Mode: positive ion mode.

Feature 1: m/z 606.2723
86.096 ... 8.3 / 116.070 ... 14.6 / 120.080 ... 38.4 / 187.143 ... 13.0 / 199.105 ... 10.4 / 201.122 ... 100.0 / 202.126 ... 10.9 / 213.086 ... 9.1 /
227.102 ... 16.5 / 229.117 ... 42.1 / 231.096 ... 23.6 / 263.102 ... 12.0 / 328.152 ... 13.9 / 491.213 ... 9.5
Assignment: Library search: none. Formula: undetermined. Low-mass fragments fit 120.080 C8H10N+, 116.070 C5H10NO2+, 86.096 C5H12N+. Retention 239 s.

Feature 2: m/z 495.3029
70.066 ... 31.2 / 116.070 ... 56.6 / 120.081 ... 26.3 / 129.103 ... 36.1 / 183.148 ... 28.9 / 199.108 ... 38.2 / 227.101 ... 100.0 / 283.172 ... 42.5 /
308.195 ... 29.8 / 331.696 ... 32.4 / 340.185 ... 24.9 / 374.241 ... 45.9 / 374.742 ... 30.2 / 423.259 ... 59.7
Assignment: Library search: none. Formula: undetermined. Low-mass fragments fit 120.081 C8H10N+, 116.070 C5H10NO2+. Retention 240 s.

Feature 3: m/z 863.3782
216.096 ... 27.3 / 243.133 ... 8.4 C11H19N2O4+ / 244.091 ... 100.0 / 245.089 ... 12.3 / 312.154 ... 9.3 / 357.176 ... 57.2 / 358.162 ... 31.9 / 486.219 ... 19.6 /
507.210 ... 8.8 / 601.244 ... 47.7 / 602.247 ... 14.9 / 714.327 ... 27.2 / 715.331 ... 10.9 / 863.378 ... 25.6 C35H59N8O15S+ (precursor)
Assignment: Ion formula probably C35H59N8O15S+. Retention 242 s.

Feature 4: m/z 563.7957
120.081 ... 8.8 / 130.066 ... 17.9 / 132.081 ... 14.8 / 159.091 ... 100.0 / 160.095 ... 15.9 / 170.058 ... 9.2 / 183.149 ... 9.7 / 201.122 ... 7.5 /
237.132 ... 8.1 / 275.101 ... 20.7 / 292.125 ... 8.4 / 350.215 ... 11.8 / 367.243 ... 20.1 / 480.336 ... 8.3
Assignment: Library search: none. Formula: undetermined. Low-mass fragments fit 159.091 C10H11N2+, 132.081 C9H10N+, 130.066 C9H8N+, 120.081 C8H10N+. Retention 242 s.

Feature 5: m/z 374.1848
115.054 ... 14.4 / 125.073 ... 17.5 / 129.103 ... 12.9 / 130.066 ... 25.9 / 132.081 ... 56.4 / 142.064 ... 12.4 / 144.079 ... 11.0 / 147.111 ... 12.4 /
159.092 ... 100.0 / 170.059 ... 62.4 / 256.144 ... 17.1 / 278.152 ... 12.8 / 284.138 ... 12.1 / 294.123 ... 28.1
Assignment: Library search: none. Formula: undetermined. Low-mass fragments fit 159.092 C10H11N2+, 142.064 C10H8N+, 132.081 C9H10N+, 130.066 C9H8N+, 115.054 C9H7+. Retention 246 s.

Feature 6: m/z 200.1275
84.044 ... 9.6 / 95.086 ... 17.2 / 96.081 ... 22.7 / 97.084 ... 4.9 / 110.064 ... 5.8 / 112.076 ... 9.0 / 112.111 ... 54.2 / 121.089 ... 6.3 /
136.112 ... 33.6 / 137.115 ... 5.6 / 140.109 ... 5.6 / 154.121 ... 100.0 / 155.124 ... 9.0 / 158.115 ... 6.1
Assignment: The ion is C10H18NO3+. A better scan would help confirm this. Retention 246 s.

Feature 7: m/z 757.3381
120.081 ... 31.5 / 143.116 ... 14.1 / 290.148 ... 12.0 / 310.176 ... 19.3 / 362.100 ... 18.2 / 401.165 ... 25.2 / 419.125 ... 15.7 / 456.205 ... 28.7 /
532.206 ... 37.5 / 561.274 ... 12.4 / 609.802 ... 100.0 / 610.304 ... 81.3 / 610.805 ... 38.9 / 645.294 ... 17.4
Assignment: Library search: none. Formula: undetermined. Low-mass fragments fit 120.081 C8H10N+. Retention 247 s.

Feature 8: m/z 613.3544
86.097 ... 45.3 C5H12N+ / 183.113 ... 19.9 C9H15N2O2+ / 187.143 ... 75.9 C9H19N2O2+ / 189.123 ... 12.7 C8H17N2O3+ / 197.128 ... 22.4 C10H17N2O2+ / 215.138 ... 51.1 C10H19N2O3+ / 290.172 ... 15.6 C12H24N3O5+ / 296.197 ... 14.1 C15H26N3O3+ /
324.192 ... 28.6 C16H26N3O4+ / 407.228 ... 100.0 / 408.231 ... 22.9 / 425.238 ... 80.1 C20H33N4O6+ / 426.243 ... 19.3 / 520.316 ... 10.3
Assignment: Likely formula C28H48N6O9 ([M+H]+, ion C28H49N6O9+). Retention 248 s.

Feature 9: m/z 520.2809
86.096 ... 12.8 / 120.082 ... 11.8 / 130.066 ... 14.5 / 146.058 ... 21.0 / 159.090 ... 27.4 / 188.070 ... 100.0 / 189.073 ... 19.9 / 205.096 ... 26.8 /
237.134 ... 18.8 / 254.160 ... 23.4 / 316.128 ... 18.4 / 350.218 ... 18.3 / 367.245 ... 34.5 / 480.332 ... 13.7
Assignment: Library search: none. Formula: undetermined. Low-mass fragments fit 86.096 C5H12N+. Retention 250 s.

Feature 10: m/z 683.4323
169.133 ... 16.6 C9H17N2O+ / 183.148 ... 13.3 C10H19N2O+ / 197.128 ... 40.8 C10H17N2O2+ / 211.143 ... 44.3 C11H19N2O2+ / 227.174 ... 10.3 C12H23N2O2+ / 261.144 ... 11.2 C11H21N2O5+ / 310.212 ... 100.0 C16H28N3O3+ / 311.215 ... 18.1 /
395.301 ... 18.5 / 423.296 ... 48.7 / 424.298 ... 11.7 / 536.379 ... 11.0 / 570.348 ... 17.8 C27H48N5O8+ / 683.432 ... 56.2 C33H59N6O9+ (precursor)
Assignment: Likely formula C33H58N6O9 ([M+H]+, ion C33H59N6O9+). Retention 251 s.

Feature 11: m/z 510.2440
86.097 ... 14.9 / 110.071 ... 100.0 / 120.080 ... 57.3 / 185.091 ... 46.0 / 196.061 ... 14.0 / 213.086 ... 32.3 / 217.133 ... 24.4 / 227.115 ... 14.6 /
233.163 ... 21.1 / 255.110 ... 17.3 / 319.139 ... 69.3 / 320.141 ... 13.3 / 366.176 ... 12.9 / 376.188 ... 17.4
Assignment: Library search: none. Formula: undetermined. Low-mass fragments fit 120.080 C8H10N+, 110.071 C5H8N3+, 86.097 C5H12N+. Retention 253 s.

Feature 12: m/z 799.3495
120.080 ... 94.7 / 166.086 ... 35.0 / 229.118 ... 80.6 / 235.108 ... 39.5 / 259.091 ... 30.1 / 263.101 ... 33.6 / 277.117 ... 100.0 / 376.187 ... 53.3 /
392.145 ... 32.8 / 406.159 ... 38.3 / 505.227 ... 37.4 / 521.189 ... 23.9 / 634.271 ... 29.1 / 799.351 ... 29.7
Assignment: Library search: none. Formula: undetermined. Low-mass fragments fit 120.080 C8H10N+. Retention 256 s.

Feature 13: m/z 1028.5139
197.129 ... 17.4 C10H17N2O2+ / 215.102 ... 21.6 C9H15N2O4+ / 243.134 ... 20.3 / 312.154 ... 17.6 / 326.173 ... 29.2 / 328.185 ... 23.1 / 358.160 ... 24.9 / 441.196 ... 23.4 /
457.265 ... 100.0 / 458.271 ... 23.8 / 572.285 ... 27.1 / 768.373 ... 19.0 / 897.420 ... 24.0 / 1028.513 ... 39.5 C45H74N9O18+ (precursor)
Assignment: Ion formula probably C45H74N9O18+. Retention 258 s.

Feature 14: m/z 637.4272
183.148 ... 13.9 C10H19N2O+ / 197.128 ... 43.1 C10H17N2O2+ / 211.143 ... 46.4 C11H19N2O2+ / 296.196 ... 72.5 C15H26N3O3+ / 297.201 ... 14.4 / 310.212 ... 61.1 C16H28N3O3+ / 311.214 ... 12.0 / 333.062 ... 46.1 /
381.282 ... 27.8 / 409.281 ... 100.0 C21H37N4O4+ / 410.285 ... 20.0 / 494.370 ... 20.2 C26H48N5O4+ / 522.364 ... 46.2 C27H48N5O5+ / 637.433 ... 24.8 C32H57N6O7+ (precursor)
Assignment: Likely formula C32H56N6O7 ([M+H]+, ion C32H57N6O7+). Class: Polypeptides. Retention 260 s.

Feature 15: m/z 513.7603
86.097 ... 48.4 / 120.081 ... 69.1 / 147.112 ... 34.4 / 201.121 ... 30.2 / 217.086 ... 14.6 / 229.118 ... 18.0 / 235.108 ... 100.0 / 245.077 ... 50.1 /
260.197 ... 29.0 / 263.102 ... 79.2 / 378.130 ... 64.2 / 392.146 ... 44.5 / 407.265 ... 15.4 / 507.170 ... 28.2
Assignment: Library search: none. Formula: undetermined. Low-mass fragments fit 147.112 C6H15N2O2+, 120.081 C8H10N+. Retention 261 s.

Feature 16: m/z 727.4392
84.081 ... 6.6 C5H10N+ / 86.098 ... 7.9 / 129.102 ... 34.6 / 147.076 ... 13.6 C5H11N2O3+ / 226.117 ... 9.0 / 244.130 ... 19.4 / 260.160 ... 11.3 C11H22N3O4+ / 370.226 ... 9.6 C25H28N3+ /
383.278 ... 5.5 / 388.254 ... 6.6 C17H34N5O5+ / 645.397 ... 8.1 C33H53N6O7+ / 654.407 ... 18.5 C35H54N6O6+• / 654.908 ... 14.2 / 727.438 ... 100.0 C38H59N6O8+ (precursor)
Assignment: Ion formula probably C38H59N6O8+. This ion alone may not settle the call. Retention 267 s.

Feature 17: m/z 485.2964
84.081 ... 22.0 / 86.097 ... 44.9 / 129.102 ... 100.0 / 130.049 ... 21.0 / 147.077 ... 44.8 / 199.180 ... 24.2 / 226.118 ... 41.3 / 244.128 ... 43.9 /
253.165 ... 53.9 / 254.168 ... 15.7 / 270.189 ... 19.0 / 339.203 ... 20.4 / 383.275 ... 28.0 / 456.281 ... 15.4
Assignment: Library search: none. Formula: undetermined. Low-mass fragments fit 130.049 C5H8NO3+, 86.097 C5H12N+, 84.081 C5H10N+. Retention 268 s.

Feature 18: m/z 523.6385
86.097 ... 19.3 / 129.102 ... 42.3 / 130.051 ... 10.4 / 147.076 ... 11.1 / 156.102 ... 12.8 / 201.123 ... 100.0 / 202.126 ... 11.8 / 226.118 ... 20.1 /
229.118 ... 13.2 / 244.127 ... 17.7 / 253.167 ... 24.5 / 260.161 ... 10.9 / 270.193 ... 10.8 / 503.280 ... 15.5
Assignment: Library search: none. Formula: undetermined. Low-mass fragments fit 156.102 C8H14NO2+, 147.076 C5H11N2O3+, 130.051 C5H8NO3+, 86.097 C5H12N+. Retention 274 s.

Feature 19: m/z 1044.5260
211.145 ... 21.9 / 328.114 ... 54.1 / 342.236 ... 92.8 C13H28N9O2+ / 343.243 ... 20.2 / 475.182 ... 40.0 / 489.306 ... 22.7 / 556.225 ... 19.6 / 590.208 ... 18.5 /
675.296 ... 20.2 / 703.291 ... 100.0 / 704.297 ... 33.8 / 816.414 ... 26.5 / 817.409 ... 17.2 / 1044.527 ... 70.8 C49H74N9O16+ (precursor)
Assignment: Ion formula probably C49H74N9O16+. Retention 286 s.

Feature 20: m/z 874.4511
120.081 ... 15.5 C8H10N+ / 177.103 ... 49.7 C10H13N2O+ / 205.097 ... 55.0 C11H13N2O2+ / 243.136 ... 9.6 C12H15N6+ / 263.105 ... 19.3 C14H11N6+ / 334.139 ... 100.0 / 335.143 ... 24.1 / 419.230 ... 12.3 C21H31N4O5+ /
428.180 ... 11.3 C22H26N3O6+ / 447.224 ... 54.2 C22H31N4O6+ / 448.225 ... 13.8 / 481.212 ... 10.5 / 594.293 ... 20.9 / 709.322 ... 13.0 C40H45N4O8+
Assignment: Ion formula probably C49H60N7O8+. Retention 296 s.

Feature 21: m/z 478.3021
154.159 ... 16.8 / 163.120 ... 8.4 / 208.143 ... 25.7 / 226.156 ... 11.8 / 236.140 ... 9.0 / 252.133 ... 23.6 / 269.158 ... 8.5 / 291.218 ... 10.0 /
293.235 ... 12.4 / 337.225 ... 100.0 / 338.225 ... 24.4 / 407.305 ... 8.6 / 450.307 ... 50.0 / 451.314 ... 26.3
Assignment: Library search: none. Formula: undetermined. Mass differences fit CO to 450.307. Low-mass fragments fit 154.159 C10H20N+. Retention 330 s.

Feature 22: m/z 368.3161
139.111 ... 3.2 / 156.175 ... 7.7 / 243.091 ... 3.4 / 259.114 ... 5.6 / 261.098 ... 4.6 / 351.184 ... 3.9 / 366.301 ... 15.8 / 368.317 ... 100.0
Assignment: The ion is C22H42NO3+. Retention 335 s.

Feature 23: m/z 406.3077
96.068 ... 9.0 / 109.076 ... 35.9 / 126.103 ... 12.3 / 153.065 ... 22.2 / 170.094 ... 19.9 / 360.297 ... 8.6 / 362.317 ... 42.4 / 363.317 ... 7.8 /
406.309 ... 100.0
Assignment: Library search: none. Formula: undetermined. Mass differences fit CO2 to 362.317. Low-mass fragments fit 109.076 C6H9N2+. Retention 383 s.

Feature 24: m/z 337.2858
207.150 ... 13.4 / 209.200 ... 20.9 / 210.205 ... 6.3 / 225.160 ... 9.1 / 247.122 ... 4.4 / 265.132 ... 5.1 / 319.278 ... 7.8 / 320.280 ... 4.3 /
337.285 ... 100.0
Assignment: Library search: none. Ranked ion formulas (unconfirmed): C20H37N2O2+ (score 0.86, explains 49%). If right, neutral C20H36N2O2, [M+H]+. If C20H37N2O2+: fragments: 225.160 C12H21N2O2+, 209.200 C13H25N2+, 207.150 C12H19N2O+. Retention 394 s.

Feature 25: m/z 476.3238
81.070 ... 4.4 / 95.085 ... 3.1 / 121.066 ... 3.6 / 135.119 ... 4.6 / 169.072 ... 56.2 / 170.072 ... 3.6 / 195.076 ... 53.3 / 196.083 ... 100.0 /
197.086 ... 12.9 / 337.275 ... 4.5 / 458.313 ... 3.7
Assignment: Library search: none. Formula: undetermined. Retention 404 s.

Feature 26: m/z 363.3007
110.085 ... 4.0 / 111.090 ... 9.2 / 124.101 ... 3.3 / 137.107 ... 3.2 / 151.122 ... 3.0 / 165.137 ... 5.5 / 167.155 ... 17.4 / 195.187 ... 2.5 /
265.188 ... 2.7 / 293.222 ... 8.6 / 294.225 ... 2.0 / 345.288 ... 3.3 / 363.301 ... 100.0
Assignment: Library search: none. Formula: undetermined. Mass differences fit H2O to 345.288. Low-mass fragments fit 137.107 C8H13N2+. Retention 411 s.

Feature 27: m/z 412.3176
70.065 ... 9.6 C4H8N+ / 95.087 ... 13.4 / 111.112 ... 7.5 / 113.071 ... 54.5 C5H9N2O+ / 114.053 ... 11.5 / 115.087 ... 12.6 C5H11N2O+ / 121.101 ... 18.1 C9H13+ / 135.117 ... 12.5 C10H15+ /
149.131 ... 11.0 / 159.076 ... 100.0 C6H11N2O3+ / 160.077 ... 14.4 / 237.223 ... 15.9 / 238.225 ... 10.2 / 395.291 ... 10.8 C22H39N2O4+
Assignment: Tentatively the lipid FA 16:1 amide of citrulline (C22H41N3O4, [M+H]+). Retention 412 s.

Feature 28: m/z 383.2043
267.120 ... 7.5 C12H20NaO5+ / 281.139 ... 5.8 C15H21O5+ / 327.143 ... 11.4 / 353.192 ... 4.2 C17H30NaO6+ / 383.204 ... 100.0 C18H32NaO7+ (precursor)
Assignment: Ion formula probably C18H32NaO7+. Retention 446 s.

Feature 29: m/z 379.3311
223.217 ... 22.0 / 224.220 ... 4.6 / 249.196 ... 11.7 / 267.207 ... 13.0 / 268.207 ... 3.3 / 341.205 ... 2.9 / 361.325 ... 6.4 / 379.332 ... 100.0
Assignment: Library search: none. Ranked ion formulas (unconfirmed): C23H43N2O2+ (score 0.45, explains 59%). Retention 452 s.

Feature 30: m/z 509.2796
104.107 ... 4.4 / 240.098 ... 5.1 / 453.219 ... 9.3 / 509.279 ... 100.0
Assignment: The ion is C29H43NaO4P+. This ion alone may not settle the call. Retention 479 s.

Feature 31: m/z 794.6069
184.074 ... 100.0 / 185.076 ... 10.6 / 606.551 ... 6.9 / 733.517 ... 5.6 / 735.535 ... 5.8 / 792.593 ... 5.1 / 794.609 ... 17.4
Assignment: Ion formula probably C46H85NO7P+. This ion alone may not settle the call. Retention 581 s.

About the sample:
Source given for the study: food metagenome
Acquired on: maXis
Method: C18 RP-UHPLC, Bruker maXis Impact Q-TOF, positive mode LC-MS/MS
Extract: ethanol
Material: food and beverage
Study: Global Foodomics dataset 3500
